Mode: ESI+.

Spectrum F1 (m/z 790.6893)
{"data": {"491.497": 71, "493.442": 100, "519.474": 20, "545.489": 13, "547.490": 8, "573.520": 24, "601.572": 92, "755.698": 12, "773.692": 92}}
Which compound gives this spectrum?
Ion formula C49H92NO6+; adduct and structure open. A better scan would help confirm this. Eluted at 26.1 min.

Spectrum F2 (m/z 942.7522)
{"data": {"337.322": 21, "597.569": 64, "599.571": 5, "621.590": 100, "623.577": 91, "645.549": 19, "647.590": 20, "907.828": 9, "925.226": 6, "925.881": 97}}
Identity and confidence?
Best ion formula, uncertain: C61H100NO6+. Eluted at 26.2 min.

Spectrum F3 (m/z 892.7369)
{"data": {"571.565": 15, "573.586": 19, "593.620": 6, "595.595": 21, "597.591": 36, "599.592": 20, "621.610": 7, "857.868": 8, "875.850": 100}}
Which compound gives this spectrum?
Best ion formula, uncertain: C57H98NO6+. Eluted at 26.2 min.

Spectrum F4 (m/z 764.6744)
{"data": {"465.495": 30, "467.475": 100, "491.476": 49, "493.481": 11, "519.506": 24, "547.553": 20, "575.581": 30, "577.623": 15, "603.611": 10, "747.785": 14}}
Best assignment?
Ion formula C47H90NO6+; adduct and structure open. A better scan would help confirm this. Some main peaks are unassigned, so the spectrum may be mixed. Eluted at 26.2 min.

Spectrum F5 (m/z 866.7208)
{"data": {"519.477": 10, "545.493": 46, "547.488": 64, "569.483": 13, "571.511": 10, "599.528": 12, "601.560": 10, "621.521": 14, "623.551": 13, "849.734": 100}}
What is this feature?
Ion formula C55H96NO6+; adduct and structure open. A better scan would help confirm this. Eluted at 26.2 min.

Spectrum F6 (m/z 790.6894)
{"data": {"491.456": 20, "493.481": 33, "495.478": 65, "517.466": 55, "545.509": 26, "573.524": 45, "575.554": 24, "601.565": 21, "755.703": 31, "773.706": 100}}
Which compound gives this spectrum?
Best ion formula, uncertain: C49H92NO6+. Eluted at 26.3 min.

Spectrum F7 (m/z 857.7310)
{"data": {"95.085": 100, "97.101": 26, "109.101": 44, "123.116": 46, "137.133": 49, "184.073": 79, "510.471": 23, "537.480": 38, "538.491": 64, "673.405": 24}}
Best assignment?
Small ions: 137.133 C10H17+, 123.116 C9H15+, 109.101 C8H13+, 97.101 C7H13+, 95.085 C7H11+. Eluted at 26.3 min.

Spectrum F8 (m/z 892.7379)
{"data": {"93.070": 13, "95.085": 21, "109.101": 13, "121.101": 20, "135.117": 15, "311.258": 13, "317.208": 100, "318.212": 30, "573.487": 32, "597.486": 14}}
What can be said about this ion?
Ion formula C57H98NO6+; adduct and structure open. Eluted at 26.3 min.
Peak formulas, by exact mass: 597.486 C39H65O4+ | 573.487 C37H65O4+ | 311.258 C19H35O3+ | 135.117 C10H15+ | 121.101 C9H13+ | 109.101 C8H13+ | 95.085 C7H11+ | 93.070 C7H9+

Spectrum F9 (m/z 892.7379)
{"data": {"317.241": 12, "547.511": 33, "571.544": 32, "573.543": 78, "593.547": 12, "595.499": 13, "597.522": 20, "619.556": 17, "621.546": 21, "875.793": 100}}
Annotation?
Best ion formula, uncertain: C57H98NO6+. A better scan would help confirm this. Eluted at 26.3 min.
Peak formulas, by exact mass: 621.546 C42H71NO2+• | 597.522 C40H69O3+ | 593.547 C38H73O4+ | 573.543 C35H73O5+ | 571.544 C39H71O2+ | 547.511 C39H65N+•

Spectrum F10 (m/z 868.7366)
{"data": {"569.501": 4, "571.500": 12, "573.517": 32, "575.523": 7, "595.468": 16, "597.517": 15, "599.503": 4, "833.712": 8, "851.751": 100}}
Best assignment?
Best ion formula, uncertain: C55H98NO6+. Some main peaks are unassigned, so the spectrum may be mixed. Eluted at 26.5 min.

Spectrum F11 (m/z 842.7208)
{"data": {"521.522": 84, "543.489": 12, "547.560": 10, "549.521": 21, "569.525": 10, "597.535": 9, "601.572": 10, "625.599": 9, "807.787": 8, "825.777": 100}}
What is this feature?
Best ion formula, uncertain: C53H96NO6+. Some main peaks are unassigned, so the spectrum may be mixed. Eluted at 26.6 min.

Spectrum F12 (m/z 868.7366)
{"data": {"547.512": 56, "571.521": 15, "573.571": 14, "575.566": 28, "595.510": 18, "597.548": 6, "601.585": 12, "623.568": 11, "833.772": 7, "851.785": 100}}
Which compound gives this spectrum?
Ion formula C55H98NO6+; adduct and structure open. A better scan would help confirm this. Eluted at 26.7 min.

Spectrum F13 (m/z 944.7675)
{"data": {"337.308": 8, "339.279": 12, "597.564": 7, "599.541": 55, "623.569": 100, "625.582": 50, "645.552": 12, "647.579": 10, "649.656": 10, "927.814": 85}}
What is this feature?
Best ion formula, uncertain: C61H102NO6+. A better scan would help confirm this. Eluted at 26.7 min.

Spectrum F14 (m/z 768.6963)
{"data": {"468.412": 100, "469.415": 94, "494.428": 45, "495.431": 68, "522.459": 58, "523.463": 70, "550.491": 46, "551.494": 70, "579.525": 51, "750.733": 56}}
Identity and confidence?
Best ion formula, uncertain: C47H92NO6+. The selected precursor is its M+2 isotope peak. Eluted at 26.7 min.

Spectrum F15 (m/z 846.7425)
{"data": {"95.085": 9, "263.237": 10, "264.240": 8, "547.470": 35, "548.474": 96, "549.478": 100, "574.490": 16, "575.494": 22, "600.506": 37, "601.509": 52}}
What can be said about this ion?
Ion formula C53H98NO6+; adduct and structure open. The selected precursor is its M+2 isotope peak. Eluted at 26.8 min.

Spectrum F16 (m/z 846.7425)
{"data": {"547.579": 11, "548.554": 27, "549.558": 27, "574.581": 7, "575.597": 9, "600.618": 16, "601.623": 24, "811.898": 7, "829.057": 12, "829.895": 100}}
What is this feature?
Best ion formula, uncertain: C53H98NO6+. The selected precursor is its M+2 isotope peak. Eluted at 26.8 min.

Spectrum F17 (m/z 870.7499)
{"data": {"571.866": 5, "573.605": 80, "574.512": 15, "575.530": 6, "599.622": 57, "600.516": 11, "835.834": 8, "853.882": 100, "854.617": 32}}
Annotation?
Ion formula C55H100NO6+; adduct and structure open. A better scan would help confirm this. Eluted at 26.8 min.

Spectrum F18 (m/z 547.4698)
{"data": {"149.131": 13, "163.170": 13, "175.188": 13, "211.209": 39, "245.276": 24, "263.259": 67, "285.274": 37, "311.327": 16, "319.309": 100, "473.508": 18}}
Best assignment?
Ion formula C35H63O4+; adduct and structure open. A better scan would help confirm this. Eluted at 26.8 min.

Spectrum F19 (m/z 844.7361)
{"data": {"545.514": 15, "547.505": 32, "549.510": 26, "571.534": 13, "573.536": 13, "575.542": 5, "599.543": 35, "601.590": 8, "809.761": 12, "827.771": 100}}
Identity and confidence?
Ion formula C53H98NO6+; adduct and structure open. A better scan would help confirm this. Eluted at 26.9 min.

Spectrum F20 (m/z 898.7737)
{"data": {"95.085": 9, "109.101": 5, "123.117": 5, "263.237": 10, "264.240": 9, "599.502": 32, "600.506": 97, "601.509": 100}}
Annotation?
Ion formula C57H102NO6+; adduct and structure open. The selected precursor is its M+2 isotope peak. Eluted at 26.9 min.

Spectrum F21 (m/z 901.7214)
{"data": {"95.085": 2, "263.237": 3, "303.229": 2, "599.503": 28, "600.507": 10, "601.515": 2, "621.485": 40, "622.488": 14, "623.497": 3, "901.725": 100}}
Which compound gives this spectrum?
Best ion formula, uncertain: C57H98NaO6+. Eluted at 26.9 min.
Peak formulas, by exact mass: 901.725 C57H98NaO6+ (precursor) | 623.497 C39H68NaO4+ | 601.515 C37H70NaO4+ | 599.503 C39H67O4+ | 303.229 C18H32NaO2+ | 263.237 C18H31O+ | 95.085 C7H11+

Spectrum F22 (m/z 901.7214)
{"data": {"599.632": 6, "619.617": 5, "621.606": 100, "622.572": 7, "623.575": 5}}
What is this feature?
Ion formula C57H98NaO6+; adduct and structure open. A better scan would help confirm this. Eluted at 26.9 min.

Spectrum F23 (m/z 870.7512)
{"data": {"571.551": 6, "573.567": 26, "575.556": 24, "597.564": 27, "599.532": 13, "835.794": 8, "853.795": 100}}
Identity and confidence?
Ion formula C55H100NO6+; adduct and structure open. A better scan would help confirm this. Some main peaks are unassigned, so the spectrum may be mixed. Eluted at 26.9 min.

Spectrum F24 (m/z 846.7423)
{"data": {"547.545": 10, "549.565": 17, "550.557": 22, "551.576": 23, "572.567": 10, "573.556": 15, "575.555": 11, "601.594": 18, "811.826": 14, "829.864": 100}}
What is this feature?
Best ion formula, uncertain: C53H98NO6+. The selected precursor is its M+2 isotope peak. Eluted at 26.9 min.

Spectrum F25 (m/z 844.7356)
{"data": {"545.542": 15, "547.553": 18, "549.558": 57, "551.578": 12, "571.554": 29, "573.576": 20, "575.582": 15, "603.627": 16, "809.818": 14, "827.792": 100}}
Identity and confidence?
Ion formula C53H98NO6+; adduct and structure open. A better scan would help confirm this. Eluted at 27.0 min.

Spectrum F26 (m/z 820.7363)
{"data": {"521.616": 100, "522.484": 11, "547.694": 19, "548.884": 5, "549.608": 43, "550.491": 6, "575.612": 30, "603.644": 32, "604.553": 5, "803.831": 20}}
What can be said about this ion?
Best ion formula, uncertain: C51H98NO6+. A better scan would help confirm this. Eluted at 27.2 min.

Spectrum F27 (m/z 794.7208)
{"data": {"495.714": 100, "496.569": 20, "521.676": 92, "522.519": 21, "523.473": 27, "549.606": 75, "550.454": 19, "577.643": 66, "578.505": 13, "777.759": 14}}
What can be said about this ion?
Best ion formula, uncertain: C49H96NO6+. Eluted at 27.2 min.

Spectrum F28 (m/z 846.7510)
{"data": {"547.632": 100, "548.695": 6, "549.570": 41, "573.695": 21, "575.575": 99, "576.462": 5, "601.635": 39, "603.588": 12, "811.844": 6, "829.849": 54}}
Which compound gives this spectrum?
Ion formula C53H100NO6+; adduct and structure open. A better scan would help confirm this. Eluted at 27.2 min.

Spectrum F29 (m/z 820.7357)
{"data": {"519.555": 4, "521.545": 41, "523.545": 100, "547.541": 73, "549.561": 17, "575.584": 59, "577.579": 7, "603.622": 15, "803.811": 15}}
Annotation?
Best ion formula, uncertain: C51H98NO6+. A better scan would help confirm this. Eluted at 27.3 min.

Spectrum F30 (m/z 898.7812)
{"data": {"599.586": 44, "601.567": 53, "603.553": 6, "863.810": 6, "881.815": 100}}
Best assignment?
Ion formula C57H104NO6+; adduct and structure open. A better scan would help confirm this. Some main peaks are unassigned, so the spectrum may be mixed. Eluted at 27.4 min.

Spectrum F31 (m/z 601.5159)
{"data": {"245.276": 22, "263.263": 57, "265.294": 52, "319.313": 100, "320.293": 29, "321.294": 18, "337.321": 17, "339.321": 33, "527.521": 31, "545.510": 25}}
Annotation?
Best ion formula, uncertain: C39H69O4+. A better scan would help confirm this. Eluted at 27.4 min.

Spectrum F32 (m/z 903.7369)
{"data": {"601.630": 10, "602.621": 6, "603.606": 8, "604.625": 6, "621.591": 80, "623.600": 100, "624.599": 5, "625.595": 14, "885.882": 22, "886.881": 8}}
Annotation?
Ion formula C57H100NaO6+; adduct and structure open. A better scan would help confirm this. Eluted at 27.4 min.

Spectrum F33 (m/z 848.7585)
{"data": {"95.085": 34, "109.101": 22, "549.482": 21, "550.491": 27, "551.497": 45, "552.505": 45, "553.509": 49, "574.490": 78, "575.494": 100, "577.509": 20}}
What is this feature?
Ion formula C53H100NO6+; adduct and structure open. The selected precursor is its M+2 isotope peak. Eluted at 27.4 min.

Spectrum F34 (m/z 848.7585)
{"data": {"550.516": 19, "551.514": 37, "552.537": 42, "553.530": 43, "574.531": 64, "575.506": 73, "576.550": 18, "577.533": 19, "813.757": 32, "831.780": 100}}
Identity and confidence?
Best ion formula, uncertain: C53H100NO6+. The selected precursor is its M+2 isotope peak. Eluted at 27.4 min.

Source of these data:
Acquired on: LTQ Velos ETD
Study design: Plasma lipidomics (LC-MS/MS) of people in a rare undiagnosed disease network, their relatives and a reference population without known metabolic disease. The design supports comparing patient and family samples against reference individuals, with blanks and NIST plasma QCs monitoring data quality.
Run type: pooled QC
Method: LC-MS/MS lipidomics positive mode
Data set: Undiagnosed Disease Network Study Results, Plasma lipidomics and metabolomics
